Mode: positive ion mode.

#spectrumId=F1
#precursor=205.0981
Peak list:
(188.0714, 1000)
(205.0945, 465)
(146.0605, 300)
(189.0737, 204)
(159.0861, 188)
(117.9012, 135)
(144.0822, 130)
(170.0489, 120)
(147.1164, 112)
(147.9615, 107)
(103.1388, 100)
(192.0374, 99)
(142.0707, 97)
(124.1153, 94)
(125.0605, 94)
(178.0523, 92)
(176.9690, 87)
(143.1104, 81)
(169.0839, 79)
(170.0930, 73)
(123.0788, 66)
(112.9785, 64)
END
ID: C11H13N2O2+; most likely C11H12N2O2 as [M+H]+. No structure assigned. Confidence 0.84. It comes off at 1.3 min.
Annotated peaks: 188.0714 C11H10NO2+ (loss of NH3); 146.0605 C9H8NO+ (loss of C2H5NO); 125.0605 C7H9O2+ (loss of C4H4N2)
Structure candidates for C11H12N2O2 [M+H]+, most likely first: Tryptophan, NC(Cc1c[nH]c2ccccc12)C(=O)O (0.30); other (0.70)

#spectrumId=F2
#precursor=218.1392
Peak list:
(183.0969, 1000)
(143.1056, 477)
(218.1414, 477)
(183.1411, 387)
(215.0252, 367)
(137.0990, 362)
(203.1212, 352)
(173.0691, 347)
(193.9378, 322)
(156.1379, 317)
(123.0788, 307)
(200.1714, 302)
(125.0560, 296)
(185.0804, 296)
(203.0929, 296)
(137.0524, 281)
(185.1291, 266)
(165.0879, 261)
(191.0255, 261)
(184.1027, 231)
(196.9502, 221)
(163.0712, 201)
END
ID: Best ion formula, uncertain: C10H20NO4+. Much of the strong signal is not assigned to this ion. It comes off at 1.3 min.

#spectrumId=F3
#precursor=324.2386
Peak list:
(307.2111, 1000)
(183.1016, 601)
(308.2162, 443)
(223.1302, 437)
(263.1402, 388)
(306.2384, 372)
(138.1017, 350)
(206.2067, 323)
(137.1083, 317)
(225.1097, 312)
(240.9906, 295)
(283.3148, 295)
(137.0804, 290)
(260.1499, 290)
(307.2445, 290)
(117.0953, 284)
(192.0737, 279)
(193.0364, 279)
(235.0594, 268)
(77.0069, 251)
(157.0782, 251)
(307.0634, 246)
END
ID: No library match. No confident formula. Precursor loses NH3 to 307.2111. Low-mass fragments fit 137.1083 C8H13N2+. It comes off at 1.3 min.

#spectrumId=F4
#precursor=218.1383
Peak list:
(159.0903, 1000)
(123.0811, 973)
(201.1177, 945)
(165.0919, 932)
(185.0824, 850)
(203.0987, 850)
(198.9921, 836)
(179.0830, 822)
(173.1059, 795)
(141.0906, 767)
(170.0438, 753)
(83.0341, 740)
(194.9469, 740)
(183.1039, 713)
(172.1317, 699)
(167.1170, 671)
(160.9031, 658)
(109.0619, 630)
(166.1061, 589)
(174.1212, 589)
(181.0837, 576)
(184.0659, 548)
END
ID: Best ion formula, uncertain: C10H20NO4+. Much of the strong signal is not assigned to this ion. It comes off at 1.5 min.

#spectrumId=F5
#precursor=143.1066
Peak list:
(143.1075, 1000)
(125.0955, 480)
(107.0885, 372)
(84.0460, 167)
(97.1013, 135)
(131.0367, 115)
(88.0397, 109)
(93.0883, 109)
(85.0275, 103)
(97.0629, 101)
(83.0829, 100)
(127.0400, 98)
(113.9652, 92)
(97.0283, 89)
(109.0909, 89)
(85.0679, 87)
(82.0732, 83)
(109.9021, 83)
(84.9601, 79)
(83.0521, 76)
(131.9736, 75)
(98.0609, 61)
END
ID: Composition C8H15O2+; not identified further. It comes off at 1.6 min.

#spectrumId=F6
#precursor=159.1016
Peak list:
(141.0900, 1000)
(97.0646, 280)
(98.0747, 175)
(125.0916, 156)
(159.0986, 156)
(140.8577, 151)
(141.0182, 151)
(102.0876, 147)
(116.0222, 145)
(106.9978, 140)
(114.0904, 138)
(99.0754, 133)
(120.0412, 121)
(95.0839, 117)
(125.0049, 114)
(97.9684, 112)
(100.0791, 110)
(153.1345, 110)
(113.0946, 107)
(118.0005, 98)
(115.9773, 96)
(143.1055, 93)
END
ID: Composition C8H15O3+; not identified further. Much of the strong signal is not assigned to this ion. It comes off at 1.6 min.

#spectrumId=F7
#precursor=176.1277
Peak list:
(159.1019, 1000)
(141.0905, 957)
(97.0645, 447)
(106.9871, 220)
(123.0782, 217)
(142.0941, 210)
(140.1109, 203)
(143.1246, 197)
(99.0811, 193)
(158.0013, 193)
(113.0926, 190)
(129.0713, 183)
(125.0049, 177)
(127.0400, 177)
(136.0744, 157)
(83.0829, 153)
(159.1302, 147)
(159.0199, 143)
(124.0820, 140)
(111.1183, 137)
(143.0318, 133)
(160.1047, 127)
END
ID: Composition C8H18NO3+; not identified further. Much of the strong signal is not assigned to this ion. It comes off at 1.6 min.

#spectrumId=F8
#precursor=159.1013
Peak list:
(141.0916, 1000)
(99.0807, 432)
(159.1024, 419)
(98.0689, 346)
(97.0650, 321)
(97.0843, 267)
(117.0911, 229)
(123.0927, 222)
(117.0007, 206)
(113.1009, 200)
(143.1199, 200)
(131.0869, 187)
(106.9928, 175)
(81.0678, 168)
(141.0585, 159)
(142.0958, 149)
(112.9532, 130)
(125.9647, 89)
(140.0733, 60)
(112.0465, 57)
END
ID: Best ion formula, uncertain: C8H15O3+. It comes off at 1.7 min.

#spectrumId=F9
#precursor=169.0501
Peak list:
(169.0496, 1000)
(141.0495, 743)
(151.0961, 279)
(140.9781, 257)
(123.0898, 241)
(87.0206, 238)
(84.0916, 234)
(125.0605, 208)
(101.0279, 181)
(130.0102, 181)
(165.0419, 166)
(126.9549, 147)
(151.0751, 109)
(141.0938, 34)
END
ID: Composition C8H9O4+; not identified further. A better scan would help confirm this. It comes off at 1.7 min.

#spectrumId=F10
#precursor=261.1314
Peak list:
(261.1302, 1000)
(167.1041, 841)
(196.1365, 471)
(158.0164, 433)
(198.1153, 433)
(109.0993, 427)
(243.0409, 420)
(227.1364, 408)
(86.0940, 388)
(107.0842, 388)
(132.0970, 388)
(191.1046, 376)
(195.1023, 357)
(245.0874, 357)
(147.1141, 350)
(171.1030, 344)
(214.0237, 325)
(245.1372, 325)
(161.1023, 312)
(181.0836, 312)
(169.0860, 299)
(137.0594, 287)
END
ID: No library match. No confident formula. It comes off at 1.7 min.

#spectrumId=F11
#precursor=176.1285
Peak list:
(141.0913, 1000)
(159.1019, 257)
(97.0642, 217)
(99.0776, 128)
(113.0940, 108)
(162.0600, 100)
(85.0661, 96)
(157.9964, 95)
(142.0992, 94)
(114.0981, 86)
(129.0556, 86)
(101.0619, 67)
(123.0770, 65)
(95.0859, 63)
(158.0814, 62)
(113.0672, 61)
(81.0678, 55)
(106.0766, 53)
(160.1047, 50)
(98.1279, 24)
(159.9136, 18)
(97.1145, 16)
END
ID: C8H18NO3+; most likely C8H14O3 as [M+NH4]+. No structure assigned. A better scan would help confirm this. Confidence 0.81. It comes off at 1.7 min.
Annotated peaks: 159.1019 C8H15O3+ (loss of NH3); 141.0913 C8H13O2+ (loss of H2O + NH3); 97.0642 C6H9O+ (loss of C2H9NO2); 95.0859 C7H11+ (loss of CH7NO3)

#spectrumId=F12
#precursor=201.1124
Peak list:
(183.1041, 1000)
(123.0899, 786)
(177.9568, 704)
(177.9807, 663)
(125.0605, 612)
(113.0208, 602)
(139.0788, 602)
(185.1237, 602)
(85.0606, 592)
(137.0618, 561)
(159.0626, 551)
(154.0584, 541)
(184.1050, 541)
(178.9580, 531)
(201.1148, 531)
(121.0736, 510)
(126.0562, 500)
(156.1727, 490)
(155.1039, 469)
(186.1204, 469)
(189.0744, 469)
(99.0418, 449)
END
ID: Best ion formula, uncertain: C10H17O4+. Much of the strong signal is not assigned to this ion. It comes off at 1.8 min.

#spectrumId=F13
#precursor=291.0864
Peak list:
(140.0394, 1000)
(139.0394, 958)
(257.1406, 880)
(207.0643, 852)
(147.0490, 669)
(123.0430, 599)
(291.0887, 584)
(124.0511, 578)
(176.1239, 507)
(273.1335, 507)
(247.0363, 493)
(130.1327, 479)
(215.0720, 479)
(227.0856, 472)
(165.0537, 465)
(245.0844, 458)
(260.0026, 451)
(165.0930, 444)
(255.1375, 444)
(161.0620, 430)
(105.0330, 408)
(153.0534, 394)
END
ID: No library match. No confident formula. Low-mass fragments fit 139.0394 C7H7O3+. It comes off at 1.9 min.

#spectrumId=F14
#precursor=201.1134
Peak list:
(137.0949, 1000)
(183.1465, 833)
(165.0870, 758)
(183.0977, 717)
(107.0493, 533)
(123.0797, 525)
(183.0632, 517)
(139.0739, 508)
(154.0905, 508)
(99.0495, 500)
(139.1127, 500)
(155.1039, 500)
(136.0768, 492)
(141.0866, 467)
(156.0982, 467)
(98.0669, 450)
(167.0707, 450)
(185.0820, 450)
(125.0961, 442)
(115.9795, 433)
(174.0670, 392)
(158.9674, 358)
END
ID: Best ion formula, uncertain: C10H17O4+. Much of the strong signal is not assigned to this ion. It comes off at 1.9 min.

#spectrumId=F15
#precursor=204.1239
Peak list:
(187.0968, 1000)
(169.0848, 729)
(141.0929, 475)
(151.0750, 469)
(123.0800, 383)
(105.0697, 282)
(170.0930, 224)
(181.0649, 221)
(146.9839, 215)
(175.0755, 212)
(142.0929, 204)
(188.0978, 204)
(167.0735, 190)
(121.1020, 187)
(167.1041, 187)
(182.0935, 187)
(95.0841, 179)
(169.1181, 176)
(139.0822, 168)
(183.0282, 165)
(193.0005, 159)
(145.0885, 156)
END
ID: Composition C9H18NO4+; not identified further. It comes off at 2.0 min.

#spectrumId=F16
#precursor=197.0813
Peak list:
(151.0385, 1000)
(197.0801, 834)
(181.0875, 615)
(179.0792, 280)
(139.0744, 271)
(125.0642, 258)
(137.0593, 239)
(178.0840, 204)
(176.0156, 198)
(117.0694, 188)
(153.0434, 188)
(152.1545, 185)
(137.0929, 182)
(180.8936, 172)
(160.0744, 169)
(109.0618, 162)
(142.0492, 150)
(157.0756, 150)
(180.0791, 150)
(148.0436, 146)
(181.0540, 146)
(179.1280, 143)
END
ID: C10H13O4+; most likely C10H12O4 as [M+H]+. No structure assigned. It comes off at 2.1 min.

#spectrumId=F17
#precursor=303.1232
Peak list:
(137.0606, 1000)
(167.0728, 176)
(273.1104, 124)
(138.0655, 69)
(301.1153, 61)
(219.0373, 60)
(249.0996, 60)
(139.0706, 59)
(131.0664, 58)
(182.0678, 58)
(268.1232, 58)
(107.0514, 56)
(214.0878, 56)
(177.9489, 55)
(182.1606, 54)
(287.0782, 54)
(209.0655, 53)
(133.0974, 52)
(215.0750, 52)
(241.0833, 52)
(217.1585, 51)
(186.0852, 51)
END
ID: C17H19O5+; most likely C17H18O5 as [M+H]+. No structure assigned. Confidence 0.75. It comes off at 2.1 min.
Annotated peaks: 273.1104 C16H17O4+ (loss of CH2O); 137.0606 C8H9O2+ (loss of C9H10O3)

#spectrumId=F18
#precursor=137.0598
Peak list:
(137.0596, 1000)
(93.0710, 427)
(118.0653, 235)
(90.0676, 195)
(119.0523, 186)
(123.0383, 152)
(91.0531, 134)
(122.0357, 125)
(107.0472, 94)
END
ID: Composition C8H9O2+; not identified further. A better scan would help confirm this. It comes off at 2.2 min.

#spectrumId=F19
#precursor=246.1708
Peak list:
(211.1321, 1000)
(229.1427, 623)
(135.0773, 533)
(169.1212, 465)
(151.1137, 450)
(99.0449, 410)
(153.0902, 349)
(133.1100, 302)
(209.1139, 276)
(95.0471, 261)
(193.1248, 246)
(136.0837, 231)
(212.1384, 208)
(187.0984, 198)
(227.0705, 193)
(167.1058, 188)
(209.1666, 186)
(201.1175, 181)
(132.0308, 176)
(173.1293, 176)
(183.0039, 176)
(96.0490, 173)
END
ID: Best ion formula, uncertain: C12H24NO4+. Much of the strong signal is not assigned to this ion. It comes off at 2.3 min.

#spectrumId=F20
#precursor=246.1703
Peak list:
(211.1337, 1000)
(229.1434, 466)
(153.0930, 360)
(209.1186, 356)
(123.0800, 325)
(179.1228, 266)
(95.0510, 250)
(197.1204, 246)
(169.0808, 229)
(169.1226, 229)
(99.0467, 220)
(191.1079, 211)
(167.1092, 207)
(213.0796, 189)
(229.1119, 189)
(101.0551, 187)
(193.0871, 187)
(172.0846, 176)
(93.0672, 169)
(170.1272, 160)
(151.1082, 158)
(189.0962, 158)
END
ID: Composition C12H24NO4+; not identified further. Much of the strong signal is not assigned to this ion. It comes off at 2.4 min.

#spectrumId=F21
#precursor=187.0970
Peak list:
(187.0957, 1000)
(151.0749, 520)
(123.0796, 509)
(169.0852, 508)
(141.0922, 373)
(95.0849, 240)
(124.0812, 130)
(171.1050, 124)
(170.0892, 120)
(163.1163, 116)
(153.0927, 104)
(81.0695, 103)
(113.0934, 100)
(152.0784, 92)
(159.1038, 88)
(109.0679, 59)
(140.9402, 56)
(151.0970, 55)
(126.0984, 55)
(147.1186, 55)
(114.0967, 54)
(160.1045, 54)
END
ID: C9H15O4+; most likely C9H14O4 as [M+H]+. No structure assigned. Confidence 0.86. It comes off at 2.4 min.
Annotated peaks: 187.0957 C9H15O4+ (precursor); 169.0852 C9H13O3+ (loss of H2O); 151.0749 C9H11O2+ (loss of 2 H2O); 123.0796 C8H11O+ (loss of CH2O2 + H2O); 95.0849 C7H11+ (loss of C2H4O4); 81.0695 C6H9+ (loss of C3H6O4)

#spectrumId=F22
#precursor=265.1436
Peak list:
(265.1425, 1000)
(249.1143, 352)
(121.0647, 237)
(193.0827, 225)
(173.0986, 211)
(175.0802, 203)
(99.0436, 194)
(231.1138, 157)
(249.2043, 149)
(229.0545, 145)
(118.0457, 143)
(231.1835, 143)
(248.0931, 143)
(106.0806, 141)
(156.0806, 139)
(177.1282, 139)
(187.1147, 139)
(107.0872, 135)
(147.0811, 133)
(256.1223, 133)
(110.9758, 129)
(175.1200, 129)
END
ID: C15H21O4+; most likely C15H20O4 as [M+H]+. No structure assigned. Much of the strong signal is not assigned to this ion. It comes off at 2.5 min.

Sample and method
Species: Homo sapiens
Acquired on: maXis
Preparation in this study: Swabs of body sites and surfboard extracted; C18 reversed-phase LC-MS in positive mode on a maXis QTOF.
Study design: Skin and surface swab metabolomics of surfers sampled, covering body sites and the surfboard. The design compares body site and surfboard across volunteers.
Material: skin swab: Head
Method: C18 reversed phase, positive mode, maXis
Study: Surferbiome Ireland
Repository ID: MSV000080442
